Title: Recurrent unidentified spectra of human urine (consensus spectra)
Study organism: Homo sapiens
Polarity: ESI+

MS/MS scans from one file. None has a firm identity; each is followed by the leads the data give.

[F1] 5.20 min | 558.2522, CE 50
68.0494  2, 70.0653  100 C4H8N+, 74.0600  3, 86.0602  29 C4H8NO+,
112.0870  2, 116.0706  3, 127.0868  15 C6H11N2O+, 132.0658  15 C5H10NO3+,
155.0814  5 C7H11N2O2+, 171.0763  4, 173.0919  8 C7H13N2O3+, 178.2249  3,
185.0921  3, 187.0721  2, 201.0875  3, 229.1184  17 C10H17N2O4+,
240.0977  3, 258.1072  2, 270.1086  3, 300.1183  2,
380.1411  2, 385.0655  2
Interpretation: Ion formula probably C22H36N7O10+. Likely class: Polypeptides. Confidence 0.83.

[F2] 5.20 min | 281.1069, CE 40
70.0653  4 C4H8N+, 75.0263  2, 81.0449  9 C4H5N2+, 82.0528  2,
120.0809  8 C8H10N+, 121.0841  1, 122.0714  18 C6H8N3+, 123.0792  100 C6H9N3+•,
160.0424  1, 165.0773  5 C7H9N4O+, 253.0022  1, 281.1070  4 precursor
Interpretation: [M+H]+ of C12H16N4O2S; best candidate, uncertain: Cc1ncc(Cn2c(C)c(CCO)sc2=O)c(N)n1. Confidence 0.66.
Chance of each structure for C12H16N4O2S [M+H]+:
Cc1ncc(Cn2c(C)c(CCO)sc2=O)c(N)n1, p=0.66
other, p=0.34

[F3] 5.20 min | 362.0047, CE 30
86.0964  6, 169.9771  10, 171.9565  18, 175.9877  9,
186.0916  14, 189.9673  11 C7ClF3N+, 202.9848  10, 203.9827  100 C8H2ClF3N+,
217.9986  11 C9H4ClF3N+, 221.9934  87 C8H4ClF3NO+, 229.9975  6 C10H4ClF3N+, 241.9977  6 C11H4ClF3N+,
245.9935  52 C10H4ClF3NO+, 251.9677  8 C8H2ClF3NO3+, 253.9981  15 C12H4ClF3N+, 257.9931  16 C11H4ClF3NO+,
260.0085  5 C11H6ClF3NO+, 273.9886  7 C11H4ClF3NO2+ (C3H4O3 lost), 276.0040  6 C11H6ClF3NO2+ (C3H2O3 lost), 281.9935  89 C13H4ClF3NO+ (CH4O4 lost),
285.9878  5 C12H4ClF3NO2+ (C2H4O3 lost), 300.0038  19 C13H6ClF3NO2+ (CH2O3 lost)
Interpretation: [M+H]+ of C14H7ClF3NO5; best candidate, uncertain: Acifluorfen, O=C(O)c1cc(Oc2ccc(C(F)(F)F)cc2Cl)ccc1[N+](=O)[O-]. Confidence 0.56.
Chance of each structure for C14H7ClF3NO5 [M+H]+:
Acifluorfen, O=C(O)c1cc(Oc2ccc(C(F)(F)F)cc2Cl)ccc1[N+](=O)[O-], p=0.56
other, p=0.44

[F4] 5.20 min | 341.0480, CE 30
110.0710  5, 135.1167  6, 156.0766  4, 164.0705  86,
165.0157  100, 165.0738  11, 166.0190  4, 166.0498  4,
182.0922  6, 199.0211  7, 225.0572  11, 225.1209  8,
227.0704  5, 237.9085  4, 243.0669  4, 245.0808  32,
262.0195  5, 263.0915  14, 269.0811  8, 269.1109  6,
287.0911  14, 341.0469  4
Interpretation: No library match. Formula: undetermined. Mass differences fit C6H8O6 to 165.0157. Low-mass fragments fit 135.1167 C10H15+.

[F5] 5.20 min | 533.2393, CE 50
70.0653  100 C4H8N+, 86.0966  6 C5H12N+, 87.0555  6 C3H7N2O+, 100.0217  4,
115.0868  9 C5H11N2O+, 132.1020  2, 139.0503  2, 141.1024  3,
146.0272  16 C5H8NO2S+, 156.0769  3, 166.0864  5 C9H12NO2+, 167.0816  8 C8H11N2O2+,
174.0221  5 C6H8NO3S+, 184.0718  3, 187.1079  4, 191.0487  6,
212.0918  6 C10H14NO4+, 237.1233  2, 252.1343  3, 281.1244  2,
282.1086  3, 288.1015  2
Interpretation: Ion formula C21H37N6O8S+; adduct and structure open. Likely class: Polypeptides. A better scan would help confirm this. Confidence 0.97.

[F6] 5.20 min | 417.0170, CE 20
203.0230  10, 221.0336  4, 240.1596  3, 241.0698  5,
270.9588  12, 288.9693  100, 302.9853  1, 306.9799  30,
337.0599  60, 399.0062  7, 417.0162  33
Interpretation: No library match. Formula candidates: C13H13N4O8S2+ (88% of fragment height); C17H15NaO7PS+ (90% of fragment height). Mass differences fit SO3 to 337.0599, C6H10O4 to 270.9588.

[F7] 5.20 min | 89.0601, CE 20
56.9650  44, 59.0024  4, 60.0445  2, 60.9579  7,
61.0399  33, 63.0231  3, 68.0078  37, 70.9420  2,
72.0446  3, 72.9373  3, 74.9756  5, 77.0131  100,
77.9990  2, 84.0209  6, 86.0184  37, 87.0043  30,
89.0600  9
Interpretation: Ion formula C4H9O2+; adduct and structure open. May be an in-source fragment. Some main peaks are unassigned, so the spectrum may be mixed.

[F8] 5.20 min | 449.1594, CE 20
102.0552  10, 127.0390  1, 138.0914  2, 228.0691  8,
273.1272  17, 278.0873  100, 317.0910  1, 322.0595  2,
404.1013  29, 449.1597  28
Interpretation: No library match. Formula candidates: C18H29N2O9S+ (100% of fragment height). Assuming C18H29N2O9S+: main product ions: 404.1013 C16H22NO9S+, 278.0873 C10H16NO8+, 273.1272 C12H21N2O3S+, 228.0691 C10H14NO3S+, 102.0552 C4H8NO2+. Mass differences fit C2H7N to 404.1013, C6H8O6 to 273.1272.

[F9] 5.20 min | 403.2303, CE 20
114.0661  1 C4H8N3O+, 163.1119  1 C11H15O+, 191.1066  2 C12H15O2+, 209.1174  1 C12H17O3+,
227.0916  2 C11H15O5+, 227.1269  2 C10H17N3O3+•, 227.1394  1 C11H19N2O3+, 255.1089  1 C10H15N4O4+,
272.1353  2 C10H18N5O4+, 273.9817  1, 275.0806  1, 288.2033  6 C12H26N5O3+,
288.9693  4, 290.1461  10 C10H20N5O5+, 306.9794  1, 358.2085  1 C15H28N5O5+ (CH3NO lost),
385.2193  1 C16H29N6O5+ (H2O lost), 386.2040  3 C16H28N5O6+ (NH3 lost), 403.2303  100 precursor
Interpretation: Ion formula probably C16H31N6O6+. Confidence 0.60.
Chance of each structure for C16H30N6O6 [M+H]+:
isoleucylaspartylarginine, CCC(C)C(N)C(=O)NC(CC(=O)O)C(=O)NC(CCCN=C(N)N)C(=O)O, p=0.17
Ile-Arg-Asp, CCC(C)C(N)C(=O)NC(CCCN=C(N)N)C(=O)NC(CC(=O)O)C(=O)O, p=0.10
Asp-Arg-Leu, CC(C)CC(NC(=O)C(CCCN=C(N)N)NC(=O)C(N)CC(=O)O)C(=O)O, p=0.07
Asp-Arg-Ile, CCC(C)C(NC(=O)C(CCCN=C(N)N)NC(=O)C(N)CC(=O)O)C(=O)O, p=0.06
leucylaspartylarginine, CC(C)CC(N)C(=O)NC(CC(=O)O)C(=O)NC(CCCN=C(N)N)C(=O)O, p=0.06
other, p=0.54

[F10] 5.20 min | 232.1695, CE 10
58.0648  47 C3H8N+, 59.0681  1, 170.0024  1, 186.9912  1,
209.8891  1, 209.9357  1, 210.0072  1, 213.9915  1,
214.9645  2, 214.9865  1, 215.0000  1, 232.1696  100 precursor
Interpretation: Ion formula probably C15H22NO+. Confidence 0.66.
Chance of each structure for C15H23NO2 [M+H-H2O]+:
N,O-Desmethyltramadol, CN(C)CC1CCCCC1(O)c1cccc(O)c1, p=0.30
other, p=0.70

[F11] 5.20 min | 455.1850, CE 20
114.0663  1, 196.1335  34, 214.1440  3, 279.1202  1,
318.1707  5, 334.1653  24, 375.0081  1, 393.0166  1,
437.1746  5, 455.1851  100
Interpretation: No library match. Formula candidates: C21H31N2O7S+ (86% of fragment height). The first would be C21H30N2O7S as [M+H]+. Assuming C21H31N2O7S+: peaks explained: 437.1746 C21H29N2O6S+, 334.1653 C18H24NO5+, 318.1707 C18H24NO4+, 214.1440 C11H20NO3+, 196.1335 C11H18NO2+. Mass differences fit H2O to 437.1746.

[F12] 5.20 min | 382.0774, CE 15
206.0450  100 C10H8NO4+, 206.0812  9 C11H12NO3+, 249.1238  1, 277.1184  3,
382.0773  44 precursor
Interpretation: Ion formula probably C16H16NO10+. Confidence 0.71.

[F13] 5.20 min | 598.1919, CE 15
422.0628  2 C17H15ClN4O7+•, 422.1598  8 C19H25ClN5O4+, 598.1915  100 precursor
Interpretation: C25H33ClN5O10+; most likely C25H32ClN5O10 as [M+H]+. No structure assigned. A better scan would help confirm this. Confidence 0.90.

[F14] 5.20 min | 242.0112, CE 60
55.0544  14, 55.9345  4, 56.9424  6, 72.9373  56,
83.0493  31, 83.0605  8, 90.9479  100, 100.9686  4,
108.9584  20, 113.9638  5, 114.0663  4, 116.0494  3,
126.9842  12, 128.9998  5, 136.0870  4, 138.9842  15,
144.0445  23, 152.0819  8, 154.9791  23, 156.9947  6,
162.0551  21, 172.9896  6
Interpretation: Reads as iron adduct ion (FeC8H12NO4+). Confidence 0.87.

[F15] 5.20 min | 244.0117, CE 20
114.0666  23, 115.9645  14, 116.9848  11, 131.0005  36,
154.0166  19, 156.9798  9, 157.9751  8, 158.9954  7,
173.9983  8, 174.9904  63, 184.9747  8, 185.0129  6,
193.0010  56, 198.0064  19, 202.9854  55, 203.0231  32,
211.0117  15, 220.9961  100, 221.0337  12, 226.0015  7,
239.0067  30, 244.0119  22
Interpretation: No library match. Formula: undetermined. Mass differences fit CH2O2 to 198.0064.
